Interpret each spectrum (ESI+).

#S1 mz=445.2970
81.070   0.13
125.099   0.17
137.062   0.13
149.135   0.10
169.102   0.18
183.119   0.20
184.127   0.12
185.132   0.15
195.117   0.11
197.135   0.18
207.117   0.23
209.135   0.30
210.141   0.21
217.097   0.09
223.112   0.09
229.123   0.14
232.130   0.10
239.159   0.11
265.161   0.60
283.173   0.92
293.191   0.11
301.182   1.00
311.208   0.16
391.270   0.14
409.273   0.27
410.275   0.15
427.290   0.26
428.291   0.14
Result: Ion formula probably C27H41O5+. Retention time: 137 s.

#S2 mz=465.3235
81.071   0.25 <C6H9+>
95.086   0.08 <C7H11+>
99.081   0.14 <C6H11O+>
105.072   0.09
107.086   0.10 <C8H11+>
109.102   0.59 <C8H13+>
119.087   0.06 <C9H11+>
121.101   0.10 <C9H13+>
135.117   0.05 <C10H15+>
143.083   0.07
145.102   0.12 <C11H13+>
157.099   0.06
159.118   0.09 <C12H15+>
173.095   0.09 <C12H13O+>
185.134   0.06 <C14H17+>
191.108   0.07 <C12H15O2+>
213.129   0.06 <C15H17O+>
215.144   0.05 <C15H19O+>
249.148   0.05 <C15H21O3+>
303.202   0.07
331.228   0.12 <C21H31O3+ loss of C6H14O3>
355.227   0.06
373.240   0.06
393.279   0.05 <C27H37O2+ loss of H8O4>
411.292   0.19 <C27H39O3+ loss of 3 H2O>
429.303   1.00 <C27H41O4+ loss of 2 H2O>
430.303   0.37
447.314   0.23 <C27H43O5+ loss of H2O>
Result: [M+H]+ of C27H44O6; a weak lead is Ecdysone, CC(C(O)CCC(C)(C)O)C1CCC2(O)C3=CC(=O)C4CC(O)C(O)CC4(C)C3CCC12C or something close to it. Retention time: 141 s.
Candidates for C27H44O6 [M+H]+, with the chance of each: Ecdysone, CC(C(O)CCC(C)(C)O)C1CCC2(O)C3=CC(=O)C4CC(O)C(O)CC4(C)C3CCC12C, p=0.29; CC(C)(O)CCC(O)C(C)(O)C1CCC2C3=CC(=O)C4CC(O)C(O)CC4(C)C3CCC21C, p=0.19; 2-Deoxy-20-hydroxyecdysone, CC(C)(O)CCC(O)C(C)(O)C1CCC2(O)C3=CC(=O)C4CC(O)CCC4(C)C3CCC12C, p=0.05; Ponasterone A, CC(C)CCC(O)C(C)(O)C1CCC2(O)C3=CC(=O)C4CC(O)C(O)CC4(C)C3CCC12C, p=0.04; none of these, p=0.43

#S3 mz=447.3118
81.071   0.50 <C6H9+>
93.073   0.10
99.081   0.14 <C6H11O+>
109.102   0.61 <C8H13+>
133.103   0.11 <C10H13+>
145.102   0.10 <C11H13+>
147.119   0.11
159.124   0.11
173.095   0.12 <C12H13O+>
199.113   0.10 <C14H15O+>
213.128   0.12 <C15H17O+>
227.144   0.12 <C16H19O+>
231.134   0.09
239.179   0.11 <C18H23+>
240.151   0.09
284.179   0.12
285.187   0.16 <C19H25O2+ loss of C8H18O3>
301.178   0.33 <C19H25O3+ loss of C8H18O2>
302.190   0.22
303.195   0.42 <C19H27O3+ loss of C8H16O2>
329.215   0.10 <C21H29O3+ loss of C6H14O2>
331.228   0.70 <C21H31O3+ loss of C6H12O2>
332.227   0.10
355.226   0.10
411.289   0.44 <C27H39O3+ loss of 2 H2O>
429.302   1.00 <C27H41O4+ loss of H2O>
430.306   0.51
447.314   0.22 <precursor>
Result: Tentatively Ecdysone, CC(C(O)CCC(C)(C)O)C1CCC2(O)C3=CC(=O)C4CC(O)C(O)CC4(C)C3CCC12C (C27H44O6, [M+H-H2O]+). Likely class: Steroids and steroid derivatives. Retention time: 141 s.
Candidates for C27H44O6 [M+H-H2O]+, with the chance of each: Ecdysone, CC(C(O)CCC(C)(C)O)C1CCC2(O)C3=CC(=O)C4CC(O)C(O)CC4(C)C3CCC12C, p=0.64; Ponasterone A, CC(C)CCC(O)C(C)(O)C1CCC2(O)C3=CC(=O)C4CC(O)C(O)CC4(C)C3CCC12C, p=0.06; 2-Deoxy-20-hydroxyecdysone, CC(C)(O)CCC(O)C(C)(O)C1CCC2(O)C3=CC(=O)C4CC(O)CCC4(C)C3CCC12C, p=0.03; CC(C)(O)CCC(O)C(C)(O)C1CCC2C3=CC(=O)C4CC(O)C(O)CC4(C)C3CCC21C, p=0.03; none of these, p=0.24

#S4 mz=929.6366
81.070   0.07 <C6H9+>
99.081   0.14 <C6H11O+>
109.102   0.19 <C8H13+>
173.096   0.02
249.149   0.03
267.174   0.04
285.183   0.05 <C19H25O2+>
301.179   0.17 <C19H25O3+>
302.189   0.07
303.196   0.17 <C19H27O3+>
304.199   0.04
313.217   0.02
331.227   0.26 <C21H31O3+>
332.233   0.04
355.226   0.03
393.283   0.02
411.289   0.17 <C27H39O3+>
412.293   0.06
429.301   0.89 <C27H41O4+>
430.302   0.20
447.311   1.00 <C27H43O5+>
448.314   0.20
465.320   0.05
Result: Ion formula probably C54H89O12+. This ion alone may not settle the call. Retention time: 142 s.

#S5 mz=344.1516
111.047   0.18
119.052   0.13
123.045   0.43 <C7H7O2+>
138.033   0.22
147.079   0.09 <C10H11O+ loss of C9H11NO4>
149.096   0.09 <C10H13O+ loss of C9H9NO4>
151.040   0.48 <C8H7O3+ loss of C11H15NO2>
153.057   0.63
154.060   0.31
158.072   0.09
161.061   0.09 <C10H9O2+ loss of C9H13NO3>
163.076   0.11 <C10H11O2+ loss of C9H11NO3>
177.093   0.11
189.056   0.16 <C11H9O3+ loss of C8H13NO2>
201.059   0.09
203.105   0.20 <C13H15O2+ loss of C6H7NO3>
227.073   0.09
228.082   0.14 <C17H10N+ loss of C2H12O5>
229.084   0.08 <C14H13O3+ loss of C5H9NO2>
243.102   0.24 <C15H15O3+ loss of C4H7NO2>
271.022   0.11
271.059   0.15 <C15H11O5+ loss of C4H11N>
271.097   0.49 <C16H15O4+ loss of C3H7NO>
285.074   0.46 <C16H13O5+ loss of C3H9N>
294.088   0.09
309.116   0.11 <C19H17O4+ loss of H2O + NH3>
327.126   1.00 <C19H19O5+ loss of NH3>
328.120   0.09 <C18H18NO5+ loss of CH4>
Result: Ion formula probably C19H22NO5+. Retention time: 154 s.

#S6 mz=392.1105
185.036   0.26
190.048   0.06
202.046   0.05 <C9H9NNaO3+ loss of C11H10O3>
208.062   0.04 <C10H10NO4+ loss of C10H9NaO2>
213.029   0.09
216.053   0.52 <C8H10NO6+ loss of C12H9Na>
217.057   0.09
227.047   0.08
229.060   0.10 <C15H10NaO+ loss of C5H9NO5>
231.077   0.04 <C15H12NaO+ loss of C5H7NO5>
244.049   0.67
245.055   0.16 <C15H10NaO2+ loss of C5H9NO4>
255.040   0.14
259.070   0.07
273.050   0.08 <C16H10NaO3+ loss of C4H9NO3>
287.064   0.09
300.040   0.13
302.057   0.14
315.063   0.08
319.093   0.05
328.034   0.17
343.053   0.11
347.087   0.08 <C19H16NaO5+ loss of CH3NO>
360.077   0.19
361.066   0.10 <C19H14NaO6+ loss of CH5N>
375.084   1.00 <C20H16NaO6+ loss of NH3>
376.083   0.10 <C19H15NNaO6+ loss of CH4>
392.110   0.23 <precursor>
Result: Ion formula probably C20H19NNaO6+. This ion alone may not settle the call. Retention time: 156 s.

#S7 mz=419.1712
123.045   0.40 <C7H7O2+>
139.039   0.08 <C7H7O3+>
144.080   0.05
149.020   0.06
153.064   0.12
157.061   0.28
159.078   0.15
161.059   0.05 <C10H9O2+>
163.073   0.06
166.931   0.05
167.036   1.00 <C8H7O4+>
173.102   0.09
177.090   0.20 <C11H13O2+>
179.037   0.06
179.105   0.05
183.080   0.06 <C13H11O+>
184.084   0.06
191.109   0.05 <C12H15O2+>
192.110   0.06
193.088   0.06 <C11H13O3+>
201.090   0.14 <C13H13O2+>
204.082   0.05
221.098   0.05 <C16H13O+ loss of C6H14O7>
222.115   0.05
249.108   0.06
261.088   0.11
279.093   0.05
341.131   0.06
Result: Ion formula probably C22H27O8+. Retention time: 168 s.

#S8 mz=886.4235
123.045   0.14 <C7H7O2+>
133.968   0.03
138.030   0.03
153.055   1.00 <C8H9O3+>
154.059   0.05
155.056   0.03
158.105   0.02
167.078   0.02
179.071   0.17 <C10H11O3+>
185.097   0.04
193.087   0.02
203.109   0.25 <C13H15O2+>
204.110   0.05
343.156   0.27
344.148   0.05 <C19H22NO5+>
452.162   0.02
457.183   0.02
Result: Ion formula probably C46H64NO16+. This ion alone may not settle the call. Retention time: 174 s.

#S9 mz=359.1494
83.013   0.05 <C4H3O2+>
119.048   0.04 <C8H7O+>
145.063   0.03
151.040   0.19 <C8H7O3+>
161.058   0.06 <C10H9O2+ loss of C10H14O4>
177.092   0.06 <C11H13O2+ loss of C9H10O4>
178.098   0.04
189.052   0.12
199.074   0.03
203.071   0.05 <C12H11O3+ loss of C8H12O3>
215.071   0.07 <C13H11O3+ loss of C7H12O3>
227.070   0.03
228.079   0.11
229.086   0.05 <C14H13O3+ loss of C6H10O3>
243.103   0.30 <C15H15O3+ loss of C5H8O3>
244.105   0.05
257.083   0.09 <C15H13O4+ loss of C5H10O2>
270.087   0.03
271.065   0.10
271.097   0.45 <C16H15O4+ loss of C4H8O2>
272.069   0.04
273.077   0.15 <C15H13O5+ loss of C5H10O>
285.077   0.56 <C16H13O5+ loss of C4H10O>
286.078   0.07
294.090   0.07
309.112   0.07 <C19H17O4+ loss of CH6O2>
327.124   1.00 <C19H19O5+ loss of CH4O>
328.126   0.14
Result: Tentatively Aspergillusether B, CC=C(C)c1cc(O)c(C)c(O)c1Oc1cc(O)cc(C)c1C(=O)OC (C20H22O6, [M+H]+). Likely class: Benzene and substituted derivatives. Retention time: 194 s.
Candidates for C20H22O6 [M+H]+, with the chance of each: Aspergillusether B, CC=C(C)c1cc(O)c(C)c(O)c1Oc1cc(O)cc(C)c1C(=O)OC, p=0.59; none of these, p=0.41

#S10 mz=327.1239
83.012   0.06 <C4H3O2+>
91.054   0.07 <C7H7+>
119.050   0.09 <C8H7O+>
141.071   0.07 <C11H9+ loss of C8H10O5>
151.040   0.29 <C8H7O3+ loss of C11H12O2>
161.061   0.10 <C10H9O2+ loss of C9H10O3>
163.039   0.05 <C9H7O3+ loss of C10H12O2>
177.059   0.05
189.056   0.23 <C11H9O3+ loss of C8H10O2>
215.070   0.08 <C13H11O3+ loss of C6H8O2>
215.109   0.15 <C14H15O2+ loss of C5H4O3>
225.092   0.07 <C15H13O2+ loss of C4H6O3>
227.071   0.21 <C14H11O3+ loss of C5H8O2>
228.079   0.11
243.103   0.67 <C15H15O3+ loss of C4H4O2>
244.100   0.10
256.076   0.07
271.061   0.13 <C15H11O5+ from *c1cc(O)c(C)c2c1Oc1cc(O)cc(C)c1C(=O)O2>
271.095   0.60 <C16H15O4+ loss of C3H4O>
273.077   0.42 <C15H13O5+ from *c1cc(O)c(C)c2c1Oc1cc(O)cc(C)c1C(=O)O2>
281.118   0.07 <C18H17O3+ loss of CH2O2>
285.076   0.59 <C16H13O5+ loss of C3H6>
286.081   0.05
294.092   0.06
299.092   0.05 <C17H15O5+ loss of C2H4>
309.107   0.07
310.119   0.06
327.124   1.00 <precursor>
Result: Likely Unguinol, CC=C(C)c1cc(O)c(C)c2c1Oc1cc(O)cc(C)c1C(=O)O2 (C19H18O5, [M+H]+). Retention time: 197 s.
Candidates, with the chance of each: Unguinol, CC=C(C)c1cc(O)c(C)c2c1Oc1cc(O)cc(C)c1C(=O)O2 as [M+H]+, p=0.73; Unguinolic acid, CC=C(C)c1cc(O)c(C)c(O)c1Oc1cc(O)cc(C)c1C(=O)O as [M+H-H2O]+, p=0.03; none of these, p=0.24

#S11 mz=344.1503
119.056   0.05
127.941   0.05
135.044   0.10 <C8H7O2+>
151.039   0.46 <C8H7O3+ loss of C11H15NO2>
155.086   0.05 <C12H11+ loss of C7H11NO5>
156.093   0.06
161.060   0.06 <C10H9O2+ loss of C9H13NO3>
163.041   0.07
169.101   0.05 <C13H13+ loss of C6H9NO5>
188.098   0.06
189.056   0.21 <C11H9O3+ loss of C8H13NO2>
197.096   0.06 <C14H13O+ loss of C5H9NO4>
200.086   0.05
215.071   0.08 <C13H11O3+ loss of C6H11NO2>
225.097   0.09
227.074   0.09
228.072   0.13
241.087   0.06 <C15H13O3+ loss of C4H9NO2>
243.102   0.50 <C15H15O3+ loss of C4H7NO2>
257.078   0.10
271.052   0.06
271.094   0.34 <C16H15O4+ loss of C3H7NO>
272.102   0.05
273.077   0.19 <C15H13O5+ from *c1cc(O)c(C)c2c1Oc1cc(O)cc(C)c1C(=O)O2>
285.075   0.41 <C16H13O5+ loss of C3H9N>
294.086   0.07
327.125   1.00 <C19H19O5+ loss of NH3>
328.127   0.07
Result: Likely Unguinol, CC=C(C)c1cc(O)c(C)c2c1Oc1cc(O)cc(C)c1C(=O)O2 (C19H18O5, [M+NH4]+). Likely class: Depsides and depsidones. Retention time: 198 s.
Candidates for C19H18O5 [M+NH4]+, with the chance of each: Unguinol, CC=C(C)c1cc(O)c(C)c2c1Oc1cc(O)cc(C)c1C(=O)O2, p=0.84; none of these, p=0.16

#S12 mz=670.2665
151.040   0.06 <C8H7O3+>
215.104   0.02
228.077   0.02
243.102   0.19 <C15H15O3+>
244.108   0.06
271.098   0.10 <C16H15O4+>
272.098   0.05 <C8H18NO9+>
273.078   0.08 <C15H13O5+ from *c1cc(O)c(C)c2c1Oc1cc(O)cc(C)c1C(=O)O2>
285.076   0.14 <C16H13O5+>
286.079   0.02
309.110   0.02
327.124   1.00 <C19H19O5+>
328.125   0.11
Result: Likely Unguinol, CC=C(C)c1cc(O)c(C)c2c1Oc1cc(O)cc(C)c1C(=O)O2 (C19H18O5, [2M+NH4]+). This ion alone may not settle the call. Retention time: 198 s.

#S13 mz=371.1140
91.053   0.09 <C7H7+>
151.040   0.17 <C8H7O3+>
184.091   0.05
189.053   0.08 <C11H9O3+ loss of C9H10O4>
197.060   0.06 <C13H9O2+ loss of C7H10O5>
198.066   0.10
213.089   0.09 <C14H13O2+ loss of C6H6O5>
215.110   0.05
226.064   0.09
235.077   0.05 <C16H11O2+ loss of C4H8O5>
241.085   1.00 <C15H13O3+ loss of C5H6O4>
242.091   0.07
243.100   0.07 <C15H15O3+ loss of C5H4O4>
254.100   0.06
265.087   0.05 <C17H13O3+ loss of C3H6O4>
269.085   0.19
269.119   0.07 <C17H17O3+ loss of C3H2O4>
270.083   0.09
271.097   0.14 <C16H15O4+ loss of C4H4O3>
285.076   0.06 <C16H13O5+ loss of C4H6O2>
297.078   0.69 <C17H13O5+ loss of C3H6O2>
298.070   0.05
299.058   0.09 <C16H11O6+ loss of C4H8O>
307.103   0.07
310.084   0.06
325.107   0.05 <C19H17O5+ loss of CH2O2>
335.094   0.09 <C20H15O5+ loss of 2 H2O>
353.103   0.20 <C20H17O6+ loss of H2O>
Result: Tentatively CC=C(C)c1c2c(c(C)c(O)c1C(=O)O)OC(=O)c1c(C)cc(O)cc1O2 (C20H18O7, [M+H]+). Retention time: 200 s.
Candidates for C20H18O7 [M+H]+, with the chance of each: CC=C(C)c1c2c(c(C)c(O)c1C(=O)O)OC(=O)c1c(C)cc(O)cc1O2, p=0.60; none of these, p=0.40

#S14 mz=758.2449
135.045   0.02
151.042   0.03
187.039   0.03
189.056   0.02
217.050   0.12 <C12H9O4+>
218.057   0.03
241.085   0.14 <C15H13O3+>
242.088   0.03
243.103   0.05 <C15H15O3+>
269.083   0.07
271.087   0.04
279.098   0.03
297.076   0.30 <C17H13O5+>
298.079   0.04
299.057   0.11 <C16H11O6+>
311.091   0.03
315.091   0.04 <C10H19O11+>
325.106   0.06 <C19H17O5+>
327.126   0.08
328.129   0.03
335.095   0.04
353.102   0.29 <C20H17O6+>
354.106   0.08
371.113   1.00 <C20H19O7+>
372.118   0.11
Result: Tentatively CC=C(C)c1c2c(c(C)c(O)c1C(=O)O)OC(=O)c1c(C)cc(O)cc1O2 (C20H18O7, [2M+NH4]+). This ion alone may not settle the call. Retention time: 200 s.

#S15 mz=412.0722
83.011   0.09 <C4H3O2+>
185.001   0.17 <C8H6ClO3+>
196.999   0.03
211.058   0.05 <C10H11O5+>
212.081   0.06
239.106   0.04 <C16H15O2+ loss of C3H5Cl2NO3>
240.120   0.07
247.057   0.05
256.973   0.03
268.113   0.06
275.047   0.09
275.081   0.07 <C16H16ClO2+ loss of C3H4ClNO3>
276.059   0.04 <C18H11ClN+ loss of CH9ClO5>
288.053   0.03
290.067   0.03
303.039   0.05 <C16H12ClO4+ loss of C3H8ClNO>
303.077   0.21 <C17H16ClO3+ loss of C2H4ClNO2>
313.066   0.05 <C18H14ClO3+ loss of CH6ClNO2>
316.046   0.03
317.054   0.03
331.079   0.08
332.083   0.03
339.017   0.23 <C16H13Cl2O4+ loss of C3H7NO>
340.999   0.13 <C15H11Cl2O5+ loss of C4H9N>
359.070   0.13
395.046   1.00 <C19H17Cl2O5+ loss of NH3>
396.048   0.12
397.043   0.04
Result: [M+NH4]+ of C19H16Cl2O5; a weak lead is Ustin II, CC=C(C)c1c(Cl)c(O)c(C)c2c1Oc1cc(O)c(Cl)c(C)c1C(=O)O2 or something close to it. Likely class: Depsides and depsidones. Retention time: 224 s.
Candidates for C19H16Cl2O5 [M+NH4]+, with the chance of each: Ustin II, CC=C(C)c1c(Cl)c(O)c(C)c2c1Oc1cc(O)c(Cl)c(C)c1C(=O)O2, p=0.19; 4,7-dichlorounguinol, CC=C(C)c1c(Cl)c(O)c(C)c2c1Oc1c(Cl)c(O)cc(C)c1C(=O)O2, p=0.04; none of these, p=0.77

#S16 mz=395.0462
83.012   0.15 <C4H3O2+>
105.051   0.13
107.051   0.12 <C7H7O+>
128.063   0.11
169.005   0.24 <C8H6ClO2+>
173.063   0.13
183.029   0.12 <C8H7O5+>
185.001   0.37 <C8H6ClO3+>
209.035   0.12 <C11H10ClO2+ loss of C8H7ClO3>
211.073   0.11
213.086   0.13
233.033   0.15
239.105   0.18 <C16H15O2+ loss of C3H2Cl2O3>
247.053   0.25 <C14H12ClO2+ loss of C5H5ClO3>
260.061   0.19
275.048   0.33 <C15H12ClO3+ loss of C4H5ClO2>
275.078   0.15
289.065   0.24 <C16H14ClO3+ loss of C3H3ClO2>
303.041   0.20 <C16H12ClO4+ loss of C3H5ClO>
303.070   0.15
311.016   0.13
313.063   0.14 <C18H14ClO3+ loss of CH3ClO2>
315.076   0.18 <C18H16ClO3+ loss of CHClO2>
316.050   0.12
339.020   0.44 <C16H13Cl2O4+ loss of C3H4O>
340.998   0.27 <C15H11Cl2O5+ from *c1c(Cl)c(O)c(C)c2c1Oc1cc(O)c(Cl)c(C)c1C(=O)O2>
359.070   0.29 <C19H16ClO5+ loss of HCl>
395.043   1.00 <precursor>
Result: Best structure, with high confidence: Ustin II, CC=C(C)c1c(Cl)c(O)c(C)c2c1Oc1cc(O)c(Cl)c(C)c1C(=O)O2 (C19H16Cl2O5, [M+H]+). Likely class: Depsides and depsidones. This scan alone may not settle the call. Retention time: 226 s.
Candidates for C19H16Cl2O5 [M+H]+, with the chance of each: Ustin II, CC=C(C)c1c(Cl)c(O)c(C)c2c1Oc1cc(O)c(Cl)c(C)c1C(=O)O2, p=0.93; none of these, p=0.07

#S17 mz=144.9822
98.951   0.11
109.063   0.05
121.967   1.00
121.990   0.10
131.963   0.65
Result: Reads as inorganic or metal-containing ion. This scan alone may not settle the call. Retention time: 467 s.

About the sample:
Mass spectrometer: Maxis II HD Bruker q-TOF
This injection: material: methyl 2-[(2-hydroxy-3-methylbutanoyl)amino]-3-methylbutanoate; run type: standard
Data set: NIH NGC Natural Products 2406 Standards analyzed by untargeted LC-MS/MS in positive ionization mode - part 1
